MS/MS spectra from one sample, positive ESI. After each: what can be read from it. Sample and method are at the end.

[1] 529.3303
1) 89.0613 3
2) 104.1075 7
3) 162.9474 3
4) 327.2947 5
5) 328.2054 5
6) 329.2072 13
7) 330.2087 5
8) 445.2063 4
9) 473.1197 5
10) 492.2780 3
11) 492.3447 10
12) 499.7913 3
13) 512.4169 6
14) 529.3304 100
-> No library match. No confident formula. Fragments with one fitting formula: 104.1075 C5H14NO+. Observed at 125 s.

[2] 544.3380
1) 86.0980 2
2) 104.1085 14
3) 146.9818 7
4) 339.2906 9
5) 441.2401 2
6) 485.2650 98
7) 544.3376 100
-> Tentatively the lipid LPC 18:1 (C26H52NO7P, [M+Na]+). Another ion of the same compound would help confirm this. Observed at 112 s.
Peak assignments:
  146.9818 C2H5NaO4P+
  339.2906 C21H39O3+
  485.2650 C23H43NaO7P+ (C3H9N lost)
  544.3376 precursor

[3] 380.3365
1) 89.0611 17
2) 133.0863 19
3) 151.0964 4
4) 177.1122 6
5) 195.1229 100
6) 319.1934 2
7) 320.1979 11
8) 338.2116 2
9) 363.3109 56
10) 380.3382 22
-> Likely 3,6,9,12-Tetraoxatetracosan-1-ol, CCCCCCCCCCCCOCCOCCOCCOCCO or a close isomer (C20H42O5, [M+NH4]+). Observed at 107 s.
Candidates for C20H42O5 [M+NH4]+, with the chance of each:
  3,6,9,12-Tetraoxatetracosan-1-ol, CCCCCCCCCCCCOCCOCCOCCOCCO (79%)
  2-[2-[2-[2-(3-methylundecoxy)ethoxy]ethoxy]ethoxy]ethanol, CCCCCCCCC(C)CCOCCOCCOCCOCCO (4%)
  none of these (17%)
Peak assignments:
  195.1229 C8H19O5+
  363.3109 C20H43O5+ (NH3 lost)
  380.3382 precursor

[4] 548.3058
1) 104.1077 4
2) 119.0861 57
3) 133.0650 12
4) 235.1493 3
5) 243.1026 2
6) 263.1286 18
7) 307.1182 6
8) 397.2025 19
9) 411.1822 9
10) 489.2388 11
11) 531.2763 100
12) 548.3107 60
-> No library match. No confident formula. Fragments with one fitting formula: 119.0861 C9H11+. Observed at 125 s.

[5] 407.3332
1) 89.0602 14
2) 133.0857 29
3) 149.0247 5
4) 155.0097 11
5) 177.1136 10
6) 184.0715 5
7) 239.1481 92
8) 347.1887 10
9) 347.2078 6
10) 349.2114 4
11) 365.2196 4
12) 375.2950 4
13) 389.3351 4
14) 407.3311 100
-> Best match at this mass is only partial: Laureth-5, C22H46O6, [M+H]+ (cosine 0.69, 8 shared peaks). No confident formula. Fragments with one fitting formula: 89.0602 C4H9O2+. Observed at 102 s.

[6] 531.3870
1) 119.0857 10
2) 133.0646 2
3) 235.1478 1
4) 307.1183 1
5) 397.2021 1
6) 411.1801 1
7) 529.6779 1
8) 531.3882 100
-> C27H56NaO8+; most likely C27H56O8 as [M+Na]+. No structure assigned. Class: Organooxygen compounds. Another ion of the same compound would help confirm this. Observed at 121 s.
Peak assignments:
  119.0857 C9H11+
  133.0646 C9H9O+
  531.3882 precursor

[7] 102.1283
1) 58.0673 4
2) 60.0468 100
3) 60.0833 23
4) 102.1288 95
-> Best ion formula, uncertain: C6H16N+. Observed at 122 s.

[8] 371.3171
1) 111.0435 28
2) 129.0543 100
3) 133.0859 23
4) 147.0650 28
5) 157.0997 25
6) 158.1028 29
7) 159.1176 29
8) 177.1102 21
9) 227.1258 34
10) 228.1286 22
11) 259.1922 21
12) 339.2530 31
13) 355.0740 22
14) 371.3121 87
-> Best ion formula, uncertain: C22H43O4+. Observed at 95 s.

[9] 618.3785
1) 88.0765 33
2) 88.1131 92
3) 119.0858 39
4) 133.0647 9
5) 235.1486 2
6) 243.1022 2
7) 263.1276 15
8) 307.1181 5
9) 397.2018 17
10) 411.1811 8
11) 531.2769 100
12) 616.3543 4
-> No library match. Formula candidates: C38H52NO6+ (score 0.21, explains 96%). Fragments with one fitting formula: 119.0858 C9H11+, 88.1131 C5H14N+, 88.0765 C4H10NO+. Observed at 126 s.

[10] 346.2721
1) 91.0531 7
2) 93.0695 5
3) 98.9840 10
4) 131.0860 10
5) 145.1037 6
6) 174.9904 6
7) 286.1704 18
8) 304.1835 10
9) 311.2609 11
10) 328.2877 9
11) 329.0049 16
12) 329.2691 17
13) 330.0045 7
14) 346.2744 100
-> Best ion formula, uncertain: C22H36NO2+. A better scan would help confirm this. Observed at 99 s.

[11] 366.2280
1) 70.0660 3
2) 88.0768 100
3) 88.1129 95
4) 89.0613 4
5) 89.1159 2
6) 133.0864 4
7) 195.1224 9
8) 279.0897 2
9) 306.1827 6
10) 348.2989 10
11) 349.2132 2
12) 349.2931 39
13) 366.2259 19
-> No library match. No confident formula. Fragments with one fitting formula: 88.1129 C5H14N+, 88.0768 C4H10NO+. Observed at 94 s.

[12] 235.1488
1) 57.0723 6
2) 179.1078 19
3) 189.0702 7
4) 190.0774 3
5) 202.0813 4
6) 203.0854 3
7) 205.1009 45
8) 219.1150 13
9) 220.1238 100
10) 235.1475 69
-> Best ion formula, uncertain: C18H19+. Observed at 117 s.
Peak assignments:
  205.1009 C16H13+ (C2H6 lost)
  220.1238 C17H16+•
  235.1475 precursor

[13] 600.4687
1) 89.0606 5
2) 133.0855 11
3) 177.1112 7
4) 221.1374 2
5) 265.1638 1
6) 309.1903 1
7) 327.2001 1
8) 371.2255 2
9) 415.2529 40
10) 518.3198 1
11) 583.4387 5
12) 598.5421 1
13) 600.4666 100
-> [M+NH4]+ of C30H62O10; a weak lead is Polidocanol, CCCCCCCCCCCCOCCOCCOCCOCCOCCOCCOCCOCCOCCO or something close to it. Class: Organooxygen compounds. Observed at 90 s.
Candidates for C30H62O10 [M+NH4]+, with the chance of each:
  Polidocanol, CCCCCCCCCCCCOCCOCCOCCOCCOCCOCCOCCOCCOCCO (64%)
  CCCCCCCCCCC(C)OCCOCCOCCOCCOCCOCCOCCOCCOCCO (in silico) (3%)
  none of these (33%)
Peak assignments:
  89.0606 C4H9O2+
  133.0855 C6H13O3+
  177.1112 C8H17O4+
  221.1374 C10H21O5+
  371.2255 C16H35O9+
  415.2529 C18H39O10+
  583.4387 C30H63O10+ (NH3 lost)
  600.4666 precursor

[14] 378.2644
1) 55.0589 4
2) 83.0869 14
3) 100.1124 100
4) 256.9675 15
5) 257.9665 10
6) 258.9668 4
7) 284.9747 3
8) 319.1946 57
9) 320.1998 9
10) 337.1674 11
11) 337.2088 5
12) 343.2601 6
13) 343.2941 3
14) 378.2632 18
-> C22H36NO4+; most likely C22H35NO4 as [M+H]+. No structure assigned. Observed at 123 s.

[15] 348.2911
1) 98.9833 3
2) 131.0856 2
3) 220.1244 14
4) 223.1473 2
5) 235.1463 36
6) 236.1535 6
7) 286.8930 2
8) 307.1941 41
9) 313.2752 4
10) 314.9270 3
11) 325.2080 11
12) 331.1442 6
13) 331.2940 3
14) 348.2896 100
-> Best ion formula, uncertain: C22H38NO2+. A better scan would help confirm this. Some main peaks are unassigned, so the spectrum may be mixed. Observed at 120 s.

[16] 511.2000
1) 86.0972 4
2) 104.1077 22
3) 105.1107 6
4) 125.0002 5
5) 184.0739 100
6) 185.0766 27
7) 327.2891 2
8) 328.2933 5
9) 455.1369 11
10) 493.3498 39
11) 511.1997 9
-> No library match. No confident formula. Losses from the precursor: C4H8 to 455.1369. Fragments with one fitting formula: 104.1077 C5H14NO+. Observed at 125 s.

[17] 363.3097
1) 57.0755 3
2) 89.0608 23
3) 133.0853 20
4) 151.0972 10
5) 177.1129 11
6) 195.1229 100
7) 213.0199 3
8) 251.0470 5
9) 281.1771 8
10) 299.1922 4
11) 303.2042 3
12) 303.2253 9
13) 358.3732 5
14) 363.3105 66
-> [M+H]+ of C20H42O5; a weak lead is 3,6,9,12-Tetraoxatetracosan-1-ol, CCCCCCCCCCCCOCCOCCOCCOCCO or something close to it. Class: Organooxygen compounds. Observed at 107 s.
Candidates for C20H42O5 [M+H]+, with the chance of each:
  3,6,9,12-Tetraoxatetracosan-1-ol, CCCCCCCCCCCCOCCOCCOCCOCCO (47%)
  2-[2-[2-(2-dodecan-2-yloxyethoxy)ethoxy]ethoxy]ethanol, CCCCCCCCCCC(C)OCCOCCOCCOCCO (7%)
  none of these (46%)
Peak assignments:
  151.0972 C6H15O4+
  195.1229 C8H19O5+
  363.3105 precursor

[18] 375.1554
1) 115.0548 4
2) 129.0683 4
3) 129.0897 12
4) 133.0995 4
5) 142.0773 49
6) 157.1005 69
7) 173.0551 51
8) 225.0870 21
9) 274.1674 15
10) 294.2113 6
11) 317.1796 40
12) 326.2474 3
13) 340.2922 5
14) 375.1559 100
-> C22H24NaO4+; most likely C22H24O4 as [M+Na]+. No structure assigned. Observed at 92 s.
Peak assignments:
  115.0548 C9H7+
  142.0773 C11H10+•
  157.1005 C12H13+
  225.0870 C13H14NaO2+
  375.1559 precursor

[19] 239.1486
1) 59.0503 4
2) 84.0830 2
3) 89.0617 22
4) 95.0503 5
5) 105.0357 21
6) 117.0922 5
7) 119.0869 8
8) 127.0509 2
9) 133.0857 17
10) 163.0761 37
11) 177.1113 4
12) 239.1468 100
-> The ion is C10H23O6+. A better scan would help confirm this. Observed at 127 s.

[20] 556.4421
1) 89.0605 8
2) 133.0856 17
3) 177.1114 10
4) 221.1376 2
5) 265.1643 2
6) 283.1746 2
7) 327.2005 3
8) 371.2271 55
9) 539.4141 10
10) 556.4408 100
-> Likely Octaethylene glycol monododecyl ether, CCCCCCCCCCCCOCCOCCOCCOCCOCCOCCOCCOCCO or a close isomer (C28H58O9, [M+NH4]+). Class: Organooxygen compounds. Observed at 95 s.
Candidates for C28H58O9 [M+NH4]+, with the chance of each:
  Octaethylene glycol monododecyl ether, CCCCCCCCCCCCOCCOCCOCCOCCOCCOCCOCCOCCO (71%)
  none of these (29%)
Peak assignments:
  89.0605 C4H9O2+
  133.0856 C6H13O3+
  177.1114 C8H17O4+
  221.1376 C10H21O5+
  327.2005 C14H31O8+
  371.2271 C16H35O9+
  539.4141 C28H59O9+ (NH3 lost)
  556.4408 precursor

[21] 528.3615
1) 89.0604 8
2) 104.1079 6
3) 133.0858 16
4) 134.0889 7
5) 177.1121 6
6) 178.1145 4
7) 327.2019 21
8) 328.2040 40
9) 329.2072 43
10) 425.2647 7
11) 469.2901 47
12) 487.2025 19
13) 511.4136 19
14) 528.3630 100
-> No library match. No confident formula. Losses from the precursor: C3H9N to 469.2901. Fragments with one fitting formula: 104.1079 C5H14NO+, 89.0604 C4H9O2+. Observed at 117 s.

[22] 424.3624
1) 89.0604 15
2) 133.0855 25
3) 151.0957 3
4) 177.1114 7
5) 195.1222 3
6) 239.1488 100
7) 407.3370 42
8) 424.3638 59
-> Likely Laureth-5, CCCCCCCCCCCCOCCOCCOCCOCCOCCO or a close isomer (C22H46O6, [M+NH4]+). Observed at 103 s.
Candidates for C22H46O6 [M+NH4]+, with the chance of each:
  Laureth-5, CCCCCCCCCCCCOCCOCCOCCOCCOCCO (78%)
  CCCCCCCCCCC(C)OCCOCCOCCOCCOCCO (4%)
  none of these (18%)
Peak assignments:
  239.1488 C10H23O6+
  407.3370 C22H47O6+ (NH3 lost)
  424.3638 precursor

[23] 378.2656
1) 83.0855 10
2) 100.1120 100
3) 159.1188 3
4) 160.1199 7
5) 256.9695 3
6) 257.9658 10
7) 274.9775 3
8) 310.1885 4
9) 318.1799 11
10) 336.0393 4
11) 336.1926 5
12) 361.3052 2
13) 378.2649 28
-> C22H36NO4+; most likely C22H35NO4 as [M+H]+. No structure assigned. A better scan would help confirm this. Observed at 97 s.
Peak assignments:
  83.0855 C6H11+
  100.1120 C6H14N+
  378.2649 precursor

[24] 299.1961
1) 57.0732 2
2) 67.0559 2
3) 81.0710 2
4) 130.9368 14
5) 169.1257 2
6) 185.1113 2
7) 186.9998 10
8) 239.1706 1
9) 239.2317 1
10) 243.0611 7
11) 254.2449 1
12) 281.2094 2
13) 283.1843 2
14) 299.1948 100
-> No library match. No confident formula. Fragments with one fitting formula: 81.0710 C6H9+. Observed at 96 s.

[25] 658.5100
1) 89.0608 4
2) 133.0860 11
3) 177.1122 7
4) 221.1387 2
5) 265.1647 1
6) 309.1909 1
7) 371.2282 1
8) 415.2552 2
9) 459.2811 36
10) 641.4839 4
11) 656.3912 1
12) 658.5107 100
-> C33H72NO11+; most likely C33H68O11 as [M+NH4]+. No structure assigned. Observed at 113 s.
Candidates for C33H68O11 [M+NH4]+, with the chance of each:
  CCCCCCCCCCCC(C)OCCOCCOCCOCCOCCOCCOCCOCCOCCOCCO (28%)
  C13-Alcohol-10-ethoxylate, CCCCCCCCCCCCCOCCOCCOCCOCCOCCOCCOCCOCCOCCOCCO (10%)
  none of these (62%)
Peak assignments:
  89.0608 C4H9O2+
  133.0860 C6H13O3+
  177.1122 C8H17O4+
  221.1387 C10H21O5+
  415.2552 C18H39O10+
  459.2811 C20H43O11+
  641.4839 C33H69O11+ (NH3 lost)
  658.5107 precursor

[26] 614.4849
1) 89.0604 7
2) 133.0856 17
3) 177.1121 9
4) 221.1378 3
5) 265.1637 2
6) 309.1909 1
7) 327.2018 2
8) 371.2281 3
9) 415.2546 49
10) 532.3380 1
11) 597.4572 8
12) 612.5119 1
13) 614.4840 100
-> C31H68NO10+; most likely C31H64O10 as [M+NH4]+. No structure assigned. Observed at 118 s.
Candidates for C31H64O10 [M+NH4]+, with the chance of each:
  CCCCCCCCCCCCCOCCOCCOCCOCCOCCOCCOCCOCCOCCO (5%)
  CCCCCCCC(CCCCC)OCCOCCOCCOCCOCCOCCOCCOCCOCCO (5%)
  CCCCCCCCCCCC(C)OCCOCCOCCOCCOCCOCCOCCOCCOCCO (in silico) (3%)
  none of these (87%)
Peak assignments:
  89.0604 C4H9O2+
  133.0856 C6H13O3+
  177.1121 C8H17O4+
  221.1378 C10H21O5+
  327.2018 C14H31O8+
  371.2281 C16H35O9+
  415.2546 C18H39O10+
  597.4572 C31H65O10+ (NH3 lost)
  614.4840 precursor

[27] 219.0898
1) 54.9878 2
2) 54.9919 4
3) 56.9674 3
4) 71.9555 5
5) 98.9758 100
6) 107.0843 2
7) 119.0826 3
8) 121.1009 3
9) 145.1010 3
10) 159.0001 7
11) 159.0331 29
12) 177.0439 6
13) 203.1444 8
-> Reads as metal adduct ion. Observed at 119 s.

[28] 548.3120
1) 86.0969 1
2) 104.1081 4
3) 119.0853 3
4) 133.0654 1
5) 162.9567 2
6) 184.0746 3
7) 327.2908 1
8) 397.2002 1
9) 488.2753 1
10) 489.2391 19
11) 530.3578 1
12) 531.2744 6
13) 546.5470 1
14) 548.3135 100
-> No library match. No confident formula. Losses from the precursor: C3H9N to 489.2391. Fragments with one fitting formula: 119.0853 C9H11+, 104.1081 C5H14NO+, 86.0969 C5H12N+. Observed at 115 s.

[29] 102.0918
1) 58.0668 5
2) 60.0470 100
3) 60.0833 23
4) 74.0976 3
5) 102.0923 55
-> Best ion formula, uncertain: C5H12NO+. Observed at 94 s.

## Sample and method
Sample origin: Ovis aries
Material: plasma
Dose: low
Treatment: gestational BPA
Dataset: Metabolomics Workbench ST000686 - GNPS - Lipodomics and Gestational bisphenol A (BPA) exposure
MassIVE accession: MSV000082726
